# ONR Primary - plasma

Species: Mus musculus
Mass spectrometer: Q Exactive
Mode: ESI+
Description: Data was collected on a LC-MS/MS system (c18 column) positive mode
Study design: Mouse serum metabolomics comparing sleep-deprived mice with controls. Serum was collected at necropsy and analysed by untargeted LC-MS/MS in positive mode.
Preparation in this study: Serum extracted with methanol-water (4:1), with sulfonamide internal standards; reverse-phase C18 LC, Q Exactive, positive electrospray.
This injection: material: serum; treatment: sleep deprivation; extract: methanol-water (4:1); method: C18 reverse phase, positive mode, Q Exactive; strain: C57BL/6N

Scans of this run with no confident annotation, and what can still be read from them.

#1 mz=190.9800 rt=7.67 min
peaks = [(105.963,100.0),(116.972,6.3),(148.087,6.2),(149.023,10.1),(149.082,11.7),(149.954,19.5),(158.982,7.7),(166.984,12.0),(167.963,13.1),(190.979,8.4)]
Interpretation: Reads as inorganic or metal-containing ion. This scan alone may not settle the call. Confidence 0.78.

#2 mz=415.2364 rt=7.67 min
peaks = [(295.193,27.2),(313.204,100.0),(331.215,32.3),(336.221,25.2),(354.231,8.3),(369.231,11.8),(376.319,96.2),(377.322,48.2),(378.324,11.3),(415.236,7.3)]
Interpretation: Mass differences fit CH2O2 to 369.231.

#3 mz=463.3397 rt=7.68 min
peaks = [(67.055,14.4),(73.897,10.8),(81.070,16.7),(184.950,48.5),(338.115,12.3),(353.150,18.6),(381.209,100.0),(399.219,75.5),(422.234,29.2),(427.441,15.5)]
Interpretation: Low-mass fragments fit 81.070 C6H9+, 67.055 C5H7+.

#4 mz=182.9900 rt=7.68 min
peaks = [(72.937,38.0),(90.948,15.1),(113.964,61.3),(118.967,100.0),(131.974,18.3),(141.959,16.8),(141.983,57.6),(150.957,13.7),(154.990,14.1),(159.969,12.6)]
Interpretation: Reads as inorganic or metal-containing ion. Confidence 0.80.

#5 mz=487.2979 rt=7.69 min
peaks = [(57.070,37.1,"C4H9+"),(263.046,39.7,"C13H12O4P+"),(264.051,2.4),(319.109,50.5,"C17H20O4P+"),(320.112,4.6),(375.172,100.0,"C21H28O4P+"),(376.175,11.6),(431.234,16.8,"C25H36O4P+"),(432.238,2.7),(451.303,11.0)]
Interpretation: [M+H]+ of C29H43O4P; best candidate, uncertain: CC(C)(C)c1cc2c(c(C(C)(C)C)c1)OP(=O)(O)Oc1c(cc(C(C)(C)C)cc1C(C)(C)C)C2. Class: Organic phosphoric acids and derivatives. Confidence 0.52.
Chance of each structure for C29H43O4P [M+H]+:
CC(C)(C)c1cc2c(c(C(C)(C)C)c1)OP(=O)(O)Oc1c(cc(C(C)(C)C)cc1C(C)(C)C)C2, p=0.52
CC(C)(C)c1ccc2c(C(C)(C)C)c1Cc1c(C(C)(C)C)ccc(c1C(C)(C)C)OP(=O)(O)O2, p=0.04
COP1(=O)Oc2c(cc(C(C)(C)C)cc2C(C)(C)C)-c2cc(C(C)(C)C)cc(C(C)(C)C)c2O1, p=0.04
CC(C)(C)c1cc2c(c(C(C)(C)C)c1)Cc1c(cc(C(C)(C)C)cc1C(C)(C)C)OP(=O)(O)O2, p=0.04
something else, p=0.36

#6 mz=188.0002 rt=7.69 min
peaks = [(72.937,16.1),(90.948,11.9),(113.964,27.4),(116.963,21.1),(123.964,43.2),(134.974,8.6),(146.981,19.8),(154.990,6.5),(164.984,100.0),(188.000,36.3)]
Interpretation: Reads as inorganic or metal-containing ion. Confidence 0.80.

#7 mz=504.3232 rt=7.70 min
peaks = [(57.070,27.2,"C4H9+"),(263.046,20.1,"C13H12O4P+"),(319.109,41.9,"C17H20O4P+"),(320.113,3.9),(375.172,100.0,"C21H28O4P+"),(376.176,8.8),(431.234,39.8,"C25H36O4P+"),(432.239,4.7),(487.297,17.0,"C29H44O4P+"),(488.302,2.9)]
Interpretation: [M+NH4]+ of C29H43O4P; best candidate, uncertain: CC(C)(C)c1cc2c(c(C(C)(C)C)c1)OP(=O)(O)Oc1c(cc(C(C)(C)C)cc1C(C)(C)C)C2. Confidence 0.62.
Chance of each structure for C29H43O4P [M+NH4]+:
CC(C)(C)c1cc2c(c(C(C)(C)C)c1)OP(=O)(O)Oc1c(cc(C(C)(C)C)cc1C(C)(C)C)C2, p=0.62
something else, p=0.38

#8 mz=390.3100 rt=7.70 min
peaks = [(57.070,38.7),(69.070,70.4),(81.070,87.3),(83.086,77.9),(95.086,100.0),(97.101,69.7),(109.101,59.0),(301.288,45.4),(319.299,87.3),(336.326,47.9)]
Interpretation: Low-mass fragments fit 109.101 C8H13+, 97.101 C7H13+, 95.086 C7H11+, 83.086 C6H11+, 81.070 C6H9+, 69.070 C5H9+, 57.070 C4H9+.

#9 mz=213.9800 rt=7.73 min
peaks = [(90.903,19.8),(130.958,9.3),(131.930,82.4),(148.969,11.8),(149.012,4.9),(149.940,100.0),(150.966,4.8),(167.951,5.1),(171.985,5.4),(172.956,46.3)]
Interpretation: Reads as inorganic or metal-containing ion. Confidence 0.80.

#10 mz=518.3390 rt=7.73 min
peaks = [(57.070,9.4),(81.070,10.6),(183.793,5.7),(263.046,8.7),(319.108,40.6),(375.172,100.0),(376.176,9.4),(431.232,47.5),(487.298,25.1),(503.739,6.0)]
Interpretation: Mass differences fit CH5N to 487.298. Low-mass fragments fit 81.070 C6H9+, 57.070 C4H9+.

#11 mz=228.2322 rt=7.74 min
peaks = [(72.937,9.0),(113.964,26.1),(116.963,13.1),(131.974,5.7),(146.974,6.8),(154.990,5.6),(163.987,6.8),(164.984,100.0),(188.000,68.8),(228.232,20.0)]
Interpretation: Ion formula probably C14H30NO+. This scan alone may not settle the call. Some main peaks are unassigned, so the spectrum may be mixed.

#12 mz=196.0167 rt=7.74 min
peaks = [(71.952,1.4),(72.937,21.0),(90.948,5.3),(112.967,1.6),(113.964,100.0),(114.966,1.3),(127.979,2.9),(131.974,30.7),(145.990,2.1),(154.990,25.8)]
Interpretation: Reads as inorganic or metal-containing ion. Confidence 0.80.

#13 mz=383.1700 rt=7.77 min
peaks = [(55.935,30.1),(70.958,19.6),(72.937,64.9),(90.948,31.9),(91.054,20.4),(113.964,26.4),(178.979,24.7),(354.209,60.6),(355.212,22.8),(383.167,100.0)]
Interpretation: Probably not a sample metabolite as such: iron adduct ion, FeC13H33N3O6+. This scan alone may not settle the call. Confidence 0.81.

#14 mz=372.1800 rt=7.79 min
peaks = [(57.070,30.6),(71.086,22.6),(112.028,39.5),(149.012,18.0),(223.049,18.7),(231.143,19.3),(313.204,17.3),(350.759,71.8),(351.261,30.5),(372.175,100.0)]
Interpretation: Low-mass fragments fit 71.086 C5H11+, 57.070 C4H9+.

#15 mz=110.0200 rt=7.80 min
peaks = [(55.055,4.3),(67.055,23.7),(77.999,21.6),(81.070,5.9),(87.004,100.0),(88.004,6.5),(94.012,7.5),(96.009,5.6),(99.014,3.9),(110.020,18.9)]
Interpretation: Unknown.

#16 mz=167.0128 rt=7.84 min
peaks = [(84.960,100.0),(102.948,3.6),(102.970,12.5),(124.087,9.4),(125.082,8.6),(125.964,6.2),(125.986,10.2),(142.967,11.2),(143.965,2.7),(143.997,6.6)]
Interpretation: Reads as inorganic or metal-containing ion. Confidence 0.80.

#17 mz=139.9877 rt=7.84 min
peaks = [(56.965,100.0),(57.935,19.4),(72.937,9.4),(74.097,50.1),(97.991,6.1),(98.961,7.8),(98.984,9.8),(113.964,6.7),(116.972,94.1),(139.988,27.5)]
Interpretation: Reads as inorganic or metal-containing ion. Confidence 0.80.

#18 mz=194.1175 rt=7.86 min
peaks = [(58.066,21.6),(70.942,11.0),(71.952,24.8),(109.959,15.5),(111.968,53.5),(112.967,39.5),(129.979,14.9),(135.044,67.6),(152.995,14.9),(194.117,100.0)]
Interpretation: [M]+ of C11H16NO2; best candidate, uncertain: (4-carboxyphenyl)methyl-trimethylazanium, C[N+](C)(C)Cc1ccc(C(=O)O)cc1.

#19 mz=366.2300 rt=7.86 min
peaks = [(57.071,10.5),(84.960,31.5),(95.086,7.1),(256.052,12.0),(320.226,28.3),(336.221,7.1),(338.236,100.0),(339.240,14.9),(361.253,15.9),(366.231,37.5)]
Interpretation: Mass differences fit CO to 338.236, CH2O2 to 320.226. Low-mass fragments fit 95.086 C7H11+.

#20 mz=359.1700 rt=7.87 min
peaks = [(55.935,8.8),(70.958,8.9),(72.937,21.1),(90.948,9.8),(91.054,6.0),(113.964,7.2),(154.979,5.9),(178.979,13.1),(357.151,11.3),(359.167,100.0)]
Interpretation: Probably not a sample metabolite as such: iron adduct ion, FeC17H35O2S+. Confidence 0.77.

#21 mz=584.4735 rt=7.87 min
peaks = [(57.070,20.7,"C4H9+"),(69.070,3.0),(71.086,28.9,"C5H11+"),(73.065,10.5,"C4H9O+"),(85.101,15.3,"C6H13+"),(87.044,6.4,"C4H7O2+"),(89.060,100.0,"C4H9O2+"),(117.091,6.0,"C6H13O2+"),(133.086,49.0,"C6H13O3+"),(177.113,14.0,"C8H17O4+")]
Interpretation: [M+NH4]+ of C30H62O9; a weak lead is CCCCCCCCCCCCCCOCCOCCOCCOCCOCCOCCOCCOCCO or something close to it. Class: Organooxygen compounds. Confidence 0.61.
Chance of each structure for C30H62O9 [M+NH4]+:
CCCCCCCCCCCCCCOCCOCCOCCOCCOCCOCCOCCOCCO, p=0.61
something else, p=0.39

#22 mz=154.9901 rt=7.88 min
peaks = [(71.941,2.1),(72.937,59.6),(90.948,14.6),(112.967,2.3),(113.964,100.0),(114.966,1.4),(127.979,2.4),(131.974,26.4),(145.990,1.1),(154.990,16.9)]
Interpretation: Reads as inorganic or metal-containing ion. Confidence 0.80.

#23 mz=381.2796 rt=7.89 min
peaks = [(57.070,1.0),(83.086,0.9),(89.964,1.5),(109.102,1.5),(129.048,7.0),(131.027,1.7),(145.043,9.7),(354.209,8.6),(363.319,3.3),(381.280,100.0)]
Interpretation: Low-mass fragments fit 109.102 C8H13+, 83.086 C6H11+, 57.070 C4H9+.

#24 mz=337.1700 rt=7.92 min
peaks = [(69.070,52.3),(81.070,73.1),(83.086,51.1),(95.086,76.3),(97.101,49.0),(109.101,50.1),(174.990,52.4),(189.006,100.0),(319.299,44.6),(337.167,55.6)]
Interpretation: Low-mass fragments fit 109.101 C8H13+, 97.101 C7H13+, 95.086 C7H11+, 83.086 C6H11+, 81.070 C6H9+, 69.070 C5H9+.

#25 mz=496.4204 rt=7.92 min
peaks = [(57.070,25.1,"C4H9+"),(71.086,22.9,"C5H11+"),(85.101,18.4,"C6H13+"),(89.060,100.0),(133.086,49.8),(177.112,14.2),(184.073,16.8),(283.175,9.9,"C12H27O7+"),(319.194,11.0),(479.394,10.1,"C26H55O7+")]
Interpretation: [M+NH4]+ of C26H54O7; a weak lead is 3,6,9,12,15,18-Hexaoxadotriacontan-1-ol, CCCCCCCCCCCCCCOCCOCCOCCOCCOCCOCCO or something close to it. Class: Organooxygen compounds. Confidence 0.57.
Chance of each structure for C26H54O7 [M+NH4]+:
3,6,9,12,15,18-Hexaoxadotriacontan-1-ol, CCCCCCCCCCCCCCOCCOCCOCCOCCOCCOCCO, p=0.57
something else, p=0.43

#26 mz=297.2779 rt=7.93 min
peaks = [(57.070,69.5,"C4H9+"),(69.070,100.0,"C5H9+"),(81.070,77.8,"C6H9+"),(83.086,87.4,"C6H11+"),(95.085,89.5,"C7H11+"),(97.101,81.2,"C7H13+"),(121.101,73.5,"C9H13+"),(135.117,77.0,"C10H15+"),(149.133,53.6,"C11H17+"),(247.242,80.9,"C18H31+")]
Interpretation: Tentatively the lipid FA 18:1 methyl ester (C19H36O2, [M+H]+). Confidence 0.65.

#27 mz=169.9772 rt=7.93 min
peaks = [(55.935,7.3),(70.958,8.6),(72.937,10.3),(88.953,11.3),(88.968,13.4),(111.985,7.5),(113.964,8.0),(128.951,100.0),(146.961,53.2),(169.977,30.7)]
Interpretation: Reads as inorganic or metal-containing ion. Confidence 0.80.

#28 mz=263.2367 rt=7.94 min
peaks = [(67.055,42.1,"C5H7+"),(81.070,70.9,"C6H9+"),(93.070,17.4,"C7H9+"),(95.085,74.6,"C7H11+"),(109.101,47.4,"C8H13+"),(121.101,20.7,"C9H13+"),(123.117,27.3,"C9H15+"),(133.101,19.4,"C10H13+"),(245.226,52.1,"C18H29+"),(263.237,100.0,"precursor")]
Interpretation: Composition C18H31O+; not identified further. Class: Fatty Acyls. Confidence 1.00.

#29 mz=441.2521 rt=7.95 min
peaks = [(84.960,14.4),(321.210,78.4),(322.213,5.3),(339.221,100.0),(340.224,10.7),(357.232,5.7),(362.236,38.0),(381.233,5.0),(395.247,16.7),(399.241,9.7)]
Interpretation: Mass differences fit CH2O2 to 395.247. Candidate ion formulas, none certain: C21H37N4O4S+ (77% of fragment height).

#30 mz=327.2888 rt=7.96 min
peaks = [(57.070,69.0,"C4H9+"),(71.086,45.2,"C5H11+"),(83.086,29.6,"C6H11+"),(85.101,28.6,"C6H13+"),(95.085,36.6,"C7H11+"),(97.101,23.1,"C7H13+"),(109.101,25.4,"C8H13+"),(186.222,28.2),(285.298,24.7),(327.290,100.0,"precursor")]
Interpretation: Tentatively the lipid MG 17:0 (C20H40O4, [M+H-H2O]+). Confidence 0.66.
